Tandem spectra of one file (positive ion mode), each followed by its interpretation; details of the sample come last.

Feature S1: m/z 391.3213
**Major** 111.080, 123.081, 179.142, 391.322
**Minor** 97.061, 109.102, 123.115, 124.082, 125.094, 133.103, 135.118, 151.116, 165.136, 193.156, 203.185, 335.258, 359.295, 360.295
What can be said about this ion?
Best ion formula, uncertain: C25H43O3+. Retention time: 8.7 min.
Peaks: 391.322 = precursor; 359.295 = C24H39O2+ (loss of CH4O); 335.258 = C21H35O3+ (loss of C4H8); 179.142 = C12H19O+; 135.118 = C10H15+; 133.103 = C10H13+; 123.081 = C8H11O+; 111.080 = C7H11O+; 109.102 = C8H13+

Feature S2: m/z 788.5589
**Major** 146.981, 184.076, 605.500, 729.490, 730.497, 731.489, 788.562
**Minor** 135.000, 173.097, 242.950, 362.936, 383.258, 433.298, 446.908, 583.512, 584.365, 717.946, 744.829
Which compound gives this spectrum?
Tentatively the lipid PC O-36:5 (C44H80NO7P, [M+Na]+). This ion alone may not settle the call. Retention time: 8.7 min.
Peaks: 788.562 = precursor; 729.490 = C41H71NaO7P+ (loss of C3H9N); 184.076 = C12H10NO+; 173.097 = C12H13O+; 146.981 = C2H5NaO4P+

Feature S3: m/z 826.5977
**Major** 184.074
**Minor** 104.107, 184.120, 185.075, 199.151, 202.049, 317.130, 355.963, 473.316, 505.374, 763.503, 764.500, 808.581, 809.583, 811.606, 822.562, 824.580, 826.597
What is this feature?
Likely the lipid PC 38:4;O (C46H84NO9P, [M+H]+). Retention time: 8.8 min.
Peaks: 826.597 = precursor; 808.581 = C46H83NO8P+ (loss of H2O); 104.107 = C5H14NO+

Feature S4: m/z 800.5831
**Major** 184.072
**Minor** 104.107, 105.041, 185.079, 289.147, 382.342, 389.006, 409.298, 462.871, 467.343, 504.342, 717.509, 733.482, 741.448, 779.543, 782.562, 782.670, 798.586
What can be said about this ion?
Tentatively the lipid PC 36:3;O (C44H82NO9P, [M+H]+). Retention time: 8.8 min.
Peaks: 782.562 = C44H81NO8P+ (loss of H2O); 717.509 = C39H74O9P+ (loss of C5H9N); 504.342 = C26H51NO6P+; 184.072 = C5H15NO4P+; 104.107 = C5H14NO+

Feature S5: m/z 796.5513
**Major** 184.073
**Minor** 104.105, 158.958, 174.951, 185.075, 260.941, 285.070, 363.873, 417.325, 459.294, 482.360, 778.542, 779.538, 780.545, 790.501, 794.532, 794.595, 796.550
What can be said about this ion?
Ion C44H79NO9P+, likely [M+H]+ of C44H78NO9P; structure open. Class: Glycerophospholipids. Retention time: 8.9 min.
Peaks: 796.550 = precursor; 778.542 = C44H77NO8P+ (loss of H2O); 184.073 = C5H15NO4P+

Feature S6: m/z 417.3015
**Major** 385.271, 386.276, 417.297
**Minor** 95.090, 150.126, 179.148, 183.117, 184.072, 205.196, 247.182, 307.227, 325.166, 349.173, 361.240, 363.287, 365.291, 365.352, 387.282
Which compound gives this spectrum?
Ion C24H42NaO4+, likely [M+Na]+ of C24H42O4; structure open. This scan alone may not settle the call. Retention time: 9.0 min.
Peaks: 417.297 = precursor; 385.271 = C23H38NaO3+ (loss of CH4O); 205.196 = C15H25+; 183.117 = C14H15+

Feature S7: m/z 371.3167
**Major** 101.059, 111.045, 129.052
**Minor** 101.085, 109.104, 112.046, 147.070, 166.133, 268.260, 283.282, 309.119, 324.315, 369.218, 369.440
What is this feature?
Best ion formula, uncertain: C22H43O4+. This scan alone may not settle the call. Much of the strong signal is not assigned to this ion. Retention time: 9.2 min.

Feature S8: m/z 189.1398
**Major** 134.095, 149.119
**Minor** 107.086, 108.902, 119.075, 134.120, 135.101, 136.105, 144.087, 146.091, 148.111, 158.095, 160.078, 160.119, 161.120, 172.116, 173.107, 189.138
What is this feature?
Composition C12H17N2+; not identified further. This scan alone may not settle the call. Retention time: 9.4 min.
Peaks: 189.138 = precursor; 173.107 = C11H13N2+ (loss of CH4); 158.095 = C11H12N+ (loss of CH5N); 148.111 = C10H14N+ (loss of C2H3N); 134.095 = C9H12N+ (loss of C3H5N); 107.086 = C8H11+ (loss of C4H6N2)

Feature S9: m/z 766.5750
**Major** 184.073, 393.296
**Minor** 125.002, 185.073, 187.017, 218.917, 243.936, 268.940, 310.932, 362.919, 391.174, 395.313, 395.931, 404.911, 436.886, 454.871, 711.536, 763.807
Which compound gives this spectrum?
Best ion formula, uncertain: C44H81NO7P+. Class: Glycerophospholipids. Retention time: 9.4 min.
Peaks: 711.536 = C41H76O7P+ (loss of C3H5N); 395.313 = C24H43O4+; 184.073 = C5H15NO4P+

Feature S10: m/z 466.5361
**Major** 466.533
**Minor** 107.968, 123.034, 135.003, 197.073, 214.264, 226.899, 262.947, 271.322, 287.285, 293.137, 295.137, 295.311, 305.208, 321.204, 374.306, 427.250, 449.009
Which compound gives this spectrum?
Best ion formula, uncertain: C32H68N+. This scan alone may not settle the call. Retention time: 9.5 min.

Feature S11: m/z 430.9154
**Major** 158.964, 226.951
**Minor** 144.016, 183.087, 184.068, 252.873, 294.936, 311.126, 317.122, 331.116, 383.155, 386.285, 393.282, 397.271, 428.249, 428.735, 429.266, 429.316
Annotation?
Likely inorganic or metal-containing ion. This scan alone may not settle the call. Retention time: 9.5 min.

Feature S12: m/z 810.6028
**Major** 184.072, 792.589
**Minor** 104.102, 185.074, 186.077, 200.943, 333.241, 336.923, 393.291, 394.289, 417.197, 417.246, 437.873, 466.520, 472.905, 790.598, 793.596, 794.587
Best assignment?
Likely the lipid PC 38:4 (C46H84NO8P, [M+H]+). Retention time: 9.5 min.
Peaks: 792.589 = C46H83NO7P+ (loss of H2O); 333.241 = C21H33O3+; 184.072 = C5H15NO4P+

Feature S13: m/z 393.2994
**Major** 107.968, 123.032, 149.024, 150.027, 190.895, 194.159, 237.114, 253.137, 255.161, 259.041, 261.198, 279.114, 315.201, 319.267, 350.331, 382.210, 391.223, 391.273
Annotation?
Best ion formula, uncertain: C24H41O4+. This scan alone may not settle the call. Much of the strong signal is not assigned to this ion. Retention time: 9.7 min.

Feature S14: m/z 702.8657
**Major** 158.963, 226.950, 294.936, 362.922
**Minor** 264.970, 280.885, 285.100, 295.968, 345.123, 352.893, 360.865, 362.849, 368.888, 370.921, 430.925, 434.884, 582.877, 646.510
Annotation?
Likely salt cluster ion: C7H14O21P2Na9+. This scan alone may not settle the call. Retention time: 9.9 min.

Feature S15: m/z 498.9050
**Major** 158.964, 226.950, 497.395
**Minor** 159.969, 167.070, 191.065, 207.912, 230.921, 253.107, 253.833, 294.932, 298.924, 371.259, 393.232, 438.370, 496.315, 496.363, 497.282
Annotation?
Likely inorganic or metal-containing ion. This scan alone may not settle the call. Retention time: 9.9 min.

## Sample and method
Source: Acropora yongei
Instrument: maXis
This injection: method: C18 UPLC, positive ESI, maXis Q-TOF; extract: 70% methanol; material: coral tissue extract
Title: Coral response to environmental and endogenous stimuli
